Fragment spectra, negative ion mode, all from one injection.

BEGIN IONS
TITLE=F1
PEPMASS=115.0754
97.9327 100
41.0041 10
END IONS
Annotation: The ion is C6H11O2-. This scan alone may not settle the call. Some main peaks are unassigned, so the spectrum may be mixed. The spectrum may be mixed. Observed at 80 s. Collision energy 30.

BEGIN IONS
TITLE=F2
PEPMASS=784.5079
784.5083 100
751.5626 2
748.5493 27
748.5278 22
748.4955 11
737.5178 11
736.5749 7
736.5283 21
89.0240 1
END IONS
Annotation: Mass differences fit HCl to 748.5278, 2 H2O to 748.4955. Observed at 82 s. Collision energy 30.

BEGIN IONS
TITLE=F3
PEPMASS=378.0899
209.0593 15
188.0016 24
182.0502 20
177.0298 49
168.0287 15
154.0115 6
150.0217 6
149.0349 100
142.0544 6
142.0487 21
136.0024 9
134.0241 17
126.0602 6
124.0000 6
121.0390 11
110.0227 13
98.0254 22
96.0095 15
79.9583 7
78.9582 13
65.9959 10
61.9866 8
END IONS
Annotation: Low-mass fragments fit 98.0254 C4H4NO2-, 96.0095 C4H2NO2-. The spectrum may be mixed. Observed at 81 s. Collision energy 30.

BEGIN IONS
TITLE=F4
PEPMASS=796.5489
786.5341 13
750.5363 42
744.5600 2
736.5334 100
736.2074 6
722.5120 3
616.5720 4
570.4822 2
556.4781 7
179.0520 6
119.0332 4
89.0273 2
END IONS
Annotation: Tentative composition C44H78NO11-. This ion alone may not settle the call. Observed at 80 s. Collision energy 30.
Assigned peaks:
  119.0332: C4H7O4-
  556.4781: C36H62NO3-
  736.5334: C42H74NO9- (C2H4O2 lost)

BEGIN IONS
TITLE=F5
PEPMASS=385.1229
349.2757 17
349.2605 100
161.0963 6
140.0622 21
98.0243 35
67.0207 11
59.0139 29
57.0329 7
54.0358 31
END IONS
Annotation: Low-mass fragments fit 59.0139 C2H3O2-, 57.0329 C3H5O-, 54.0358 C3H4N-. Observed at 80 s. Collision energy 30.

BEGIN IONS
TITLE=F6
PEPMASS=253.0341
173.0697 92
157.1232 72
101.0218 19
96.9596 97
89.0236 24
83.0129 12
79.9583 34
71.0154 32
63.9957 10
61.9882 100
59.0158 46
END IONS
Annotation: Tentative formulas, best first: C3H15N2O7P2- 0.12. Mass differences fit HPO3 to 173.0697. Low-mass fragments fit 89.0236 C3H5O3-, 71.0154 C3H3O2-. Possible markers: 89.0236 (lactate). The spectrum may be mixed. Observed at 80 s. Collision energy 30.

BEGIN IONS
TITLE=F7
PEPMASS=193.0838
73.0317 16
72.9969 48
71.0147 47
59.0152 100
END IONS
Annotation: Tentative composition C11H13O3-. This scan alone may not settle the call. The spectrum may be mixed. Observed at 79 s. Collision energy 30.
Assigned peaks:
  59.0152: C2H3O2-
  71.0147: C3H3O2-

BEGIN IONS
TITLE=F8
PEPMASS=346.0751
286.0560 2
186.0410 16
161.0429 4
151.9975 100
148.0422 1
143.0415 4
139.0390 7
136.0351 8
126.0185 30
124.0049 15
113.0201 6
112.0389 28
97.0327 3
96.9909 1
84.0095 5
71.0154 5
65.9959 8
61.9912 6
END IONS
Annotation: Low-mass fragments fit 84.0095 C3H2NO2-, 71.0154 C3H3O2-. Observed at 82 s. Collision energy 30.

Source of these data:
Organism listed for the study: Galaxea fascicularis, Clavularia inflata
Instrument: ABI Sciex 6600 TripleTOF
Treatment: control (27 °C)
Method: HILIC, negative mode
Material: whole coral holobiont
Time: 72 h
This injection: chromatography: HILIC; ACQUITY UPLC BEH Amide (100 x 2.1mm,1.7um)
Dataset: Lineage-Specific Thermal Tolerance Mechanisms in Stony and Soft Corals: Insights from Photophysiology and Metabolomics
